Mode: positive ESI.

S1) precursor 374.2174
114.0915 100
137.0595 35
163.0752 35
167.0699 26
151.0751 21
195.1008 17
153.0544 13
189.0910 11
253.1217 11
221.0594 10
Fragments with one fitting formula: 114.0915 C6H12NO+. No formula scored well. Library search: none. It comes off at 2.9 min.

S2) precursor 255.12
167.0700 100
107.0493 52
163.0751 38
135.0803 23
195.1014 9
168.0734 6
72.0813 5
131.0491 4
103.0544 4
No formula scored well. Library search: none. It comes off at 2.9 min.

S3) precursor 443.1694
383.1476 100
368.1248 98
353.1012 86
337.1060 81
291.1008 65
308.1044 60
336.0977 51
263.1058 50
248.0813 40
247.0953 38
No formula scored well. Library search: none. It comes off at 3.3 min.

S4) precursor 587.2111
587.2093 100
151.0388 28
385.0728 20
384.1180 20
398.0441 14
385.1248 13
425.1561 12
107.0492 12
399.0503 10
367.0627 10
Fragments with one fitting formula: 107.0492 C7H7O+. No formula scored well. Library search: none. It comes off at 3.0 min.

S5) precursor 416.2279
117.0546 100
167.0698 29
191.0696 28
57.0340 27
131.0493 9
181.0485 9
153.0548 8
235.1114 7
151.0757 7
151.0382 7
Fragments with one fitting formula: 153.0548 C8H9O3+, 117.0546 C5H9O3+, 57.0340 C3H5O+. No formula scored well. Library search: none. It comes off at 3.5 min.

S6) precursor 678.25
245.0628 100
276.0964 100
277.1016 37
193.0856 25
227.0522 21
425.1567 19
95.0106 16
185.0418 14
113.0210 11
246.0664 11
No formula scored well. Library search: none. It comes off at 3.1 min.

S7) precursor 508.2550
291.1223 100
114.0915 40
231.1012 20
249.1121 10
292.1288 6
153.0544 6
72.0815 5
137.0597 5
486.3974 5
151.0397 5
Fragments with one fitting formula: 114.0915 C6H12NO+, 72.0815 C4H10N+. No formula scored well. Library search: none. It comes off at 2.9 min.

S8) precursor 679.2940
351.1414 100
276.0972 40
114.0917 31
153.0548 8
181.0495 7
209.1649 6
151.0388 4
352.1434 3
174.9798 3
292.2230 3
Fragments with one fitting formula: 153.0548 C8H9O3+, 114.0917 C6H12NO+. No formula scored well. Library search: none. It comes off at 2.9 min.

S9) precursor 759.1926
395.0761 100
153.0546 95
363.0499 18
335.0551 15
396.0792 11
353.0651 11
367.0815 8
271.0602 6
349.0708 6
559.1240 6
Fragments with one fitting formula: 153.0546 C8H9O3+. No formula scored well. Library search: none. It comes off at 2.9 min.

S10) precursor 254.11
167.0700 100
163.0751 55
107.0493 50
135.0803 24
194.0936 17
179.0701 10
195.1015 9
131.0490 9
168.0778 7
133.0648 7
No formula scored well. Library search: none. It comes off at 3.2 min.

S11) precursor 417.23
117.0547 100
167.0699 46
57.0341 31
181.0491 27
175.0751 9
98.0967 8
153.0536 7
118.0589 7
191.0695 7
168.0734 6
Fragments with one fitting formula: 117.0547 C5H9O3+, 98.0967 C6H12N+, 57.0341 C3H5O+. No formula scored well. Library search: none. It comes off at 3.5 min.

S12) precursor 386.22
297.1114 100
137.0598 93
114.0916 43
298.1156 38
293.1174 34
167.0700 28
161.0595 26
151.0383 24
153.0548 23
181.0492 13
Fragments with one fitting formula: 153.0548 C8H9O3+, 114.0916 C6H12NO+. No formula scored well. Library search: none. It comes off at 3.2 min.

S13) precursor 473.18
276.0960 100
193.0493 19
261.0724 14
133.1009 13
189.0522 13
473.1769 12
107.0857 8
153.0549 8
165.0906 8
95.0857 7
Fragments with one fitting formula: 153.0549 C8H9O3+, 133.1009 C10H13+, 107.0857 C8H11+, 95.0857 C7H11+. No formula scored well. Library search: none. It comes off at 3.5 min.

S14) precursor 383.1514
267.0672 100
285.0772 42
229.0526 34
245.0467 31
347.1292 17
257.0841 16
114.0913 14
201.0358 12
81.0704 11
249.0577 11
Fragments with one fitting formula: 114.0913 C6H12NO+, 81.0704 C6H9+. No formula scored well. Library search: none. It comes off at 3.3 min.

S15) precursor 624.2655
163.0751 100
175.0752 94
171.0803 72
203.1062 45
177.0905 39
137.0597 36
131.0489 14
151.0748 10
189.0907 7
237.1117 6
No formula scored well. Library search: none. It comes off at 3.5 min.

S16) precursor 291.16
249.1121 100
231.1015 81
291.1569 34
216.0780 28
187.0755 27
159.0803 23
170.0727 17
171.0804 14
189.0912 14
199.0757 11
No formula scored well. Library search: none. It comes off at 2.9 min.

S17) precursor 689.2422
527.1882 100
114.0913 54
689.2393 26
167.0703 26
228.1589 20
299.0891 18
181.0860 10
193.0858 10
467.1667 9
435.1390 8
Fragments with one fitting formula: 114.0913 C6H12NO+. No formula scored well. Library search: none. It comes off at 2.8 min.

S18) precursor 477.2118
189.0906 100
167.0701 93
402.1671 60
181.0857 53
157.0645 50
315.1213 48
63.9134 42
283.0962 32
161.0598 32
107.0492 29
Fragments with one fitting formula: 107.0492 C7H7O+. No formula scored well. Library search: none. It comes off at 3.4 min.

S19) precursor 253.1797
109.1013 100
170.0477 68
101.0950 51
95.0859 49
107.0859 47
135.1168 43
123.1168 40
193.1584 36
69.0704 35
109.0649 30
Fragments with one fitting formula: 123.1168 C9H15+, 109.1013 C8H13+, 109.0649 C7H9O+, 107.0859 C8H11+, 95.0859 C7H11+, 69.0704 C5H9+. No formula scored well. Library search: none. It comes off at 3.1 min.

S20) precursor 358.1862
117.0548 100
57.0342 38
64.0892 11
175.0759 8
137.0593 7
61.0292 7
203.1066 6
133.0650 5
Fragments with one fitting formula: 117.0548 C5H9O3+, 57.0342 C3H5O+. No formula scored well. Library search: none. It comes off at 3.4 min.

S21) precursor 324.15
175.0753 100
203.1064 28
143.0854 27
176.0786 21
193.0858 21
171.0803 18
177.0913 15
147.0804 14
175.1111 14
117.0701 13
Fragments with one fitting formula: 143.0854 C11H11+, 117.0701 C9H9+. No formula scored well. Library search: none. It comes off at 3.4 min.

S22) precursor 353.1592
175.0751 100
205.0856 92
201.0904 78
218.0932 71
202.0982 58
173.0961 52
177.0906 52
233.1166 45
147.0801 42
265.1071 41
No formula scored well. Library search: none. It comes off at 3.5 min.

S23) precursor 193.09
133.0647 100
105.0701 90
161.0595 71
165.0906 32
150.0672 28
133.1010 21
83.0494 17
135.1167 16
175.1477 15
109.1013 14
Fragments with one fitting formula: 133.1010 C10H13+. No formula scored well. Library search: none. It comes off at 3.2 min.

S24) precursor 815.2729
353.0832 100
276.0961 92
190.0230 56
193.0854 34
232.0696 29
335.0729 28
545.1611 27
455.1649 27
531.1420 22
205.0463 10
No formula scored well. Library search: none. It comes off at 3.3 min.

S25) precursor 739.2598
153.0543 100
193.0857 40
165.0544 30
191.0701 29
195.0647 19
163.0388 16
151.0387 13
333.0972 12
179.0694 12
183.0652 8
No formula scored well. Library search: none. It comes off at 2.8 min.

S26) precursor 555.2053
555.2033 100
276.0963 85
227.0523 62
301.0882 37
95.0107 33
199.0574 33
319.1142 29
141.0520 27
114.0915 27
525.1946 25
Fragments with one fitting formula: 114.0915 C6H12NO+. No formula scored well. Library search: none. It comes off at 2.9 min.

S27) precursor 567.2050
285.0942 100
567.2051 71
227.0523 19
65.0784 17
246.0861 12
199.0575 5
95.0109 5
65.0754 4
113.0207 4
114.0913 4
No formula scored well. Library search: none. It comes off at 3.3 min.

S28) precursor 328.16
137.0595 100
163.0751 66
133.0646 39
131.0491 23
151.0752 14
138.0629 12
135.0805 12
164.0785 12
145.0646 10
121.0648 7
Fragments with one fitting formula: 121.0648 C8H9O+. No formula scored well. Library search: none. It comes off at 3.1 min.

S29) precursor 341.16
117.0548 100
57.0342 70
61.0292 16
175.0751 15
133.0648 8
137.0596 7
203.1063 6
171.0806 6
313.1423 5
Fragments with one fitting formula: 117.0548 C5H9O3+. No formula scored well. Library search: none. It comes off at 3.4 min.

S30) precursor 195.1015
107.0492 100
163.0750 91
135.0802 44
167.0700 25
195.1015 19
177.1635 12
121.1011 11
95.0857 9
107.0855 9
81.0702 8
Fragments with one fitting formula: 107.0855 C8H11+, 107.0492 C7H7O+, 95.0857 C7H11+, 81.0702 C6H9+. No formula scored well. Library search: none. It comes off at 3.2 min.

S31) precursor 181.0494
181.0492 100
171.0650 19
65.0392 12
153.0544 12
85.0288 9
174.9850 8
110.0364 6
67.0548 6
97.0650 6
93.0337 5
Fragments with one fitting formula: 93.0337 C6H5O+, 85.0288 C4H5O2+, 67.0548 C5H7+, 65.0392 C5H5+. No formula scored well. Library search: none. It comes off at 3.0 min.

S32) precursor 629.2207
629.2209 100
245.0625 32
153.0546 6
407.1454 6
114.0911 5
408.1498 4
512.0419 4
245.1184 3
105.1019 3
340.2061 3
Fragments with one fitting formula: 153.0546 C8H9O3+, 105.1019 C4H13N2O+. No formula scored well. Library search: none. It comes off at 3.5 min.

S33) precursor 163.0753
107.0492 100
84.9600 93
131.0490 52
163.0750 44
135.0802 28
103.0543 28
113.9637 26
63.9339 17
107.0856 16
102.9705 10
Fragments with one fitting formula: 107.0856 C8H11+, 107.0492 C7H7O+, 103.0543 C8H7+. No formula scored well. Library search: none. It comes off at 2.8 min.

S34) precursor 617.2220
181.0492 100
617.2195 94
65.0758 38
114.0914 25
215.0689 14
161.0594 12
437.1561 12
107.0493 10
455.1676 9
Fragments with one fitting formula: 114.0914 C6H12NO+, 107.0493 C7H7O+. No formula scored well. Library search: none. It comes off at 3.0 min.

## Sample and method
Sample origin: Euphorbiaceae
Acquired on: Q-Exactive Plus
Preparation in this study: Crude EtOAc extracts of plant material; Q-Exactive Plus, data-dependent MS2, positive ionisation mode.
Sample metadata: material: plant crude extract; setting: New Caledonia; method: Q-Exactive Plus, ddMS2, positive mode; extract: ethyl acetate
Dataset: New Caledonian Euphorbiaceae part1
Keywords: euphorbiaceae, new-caledonia
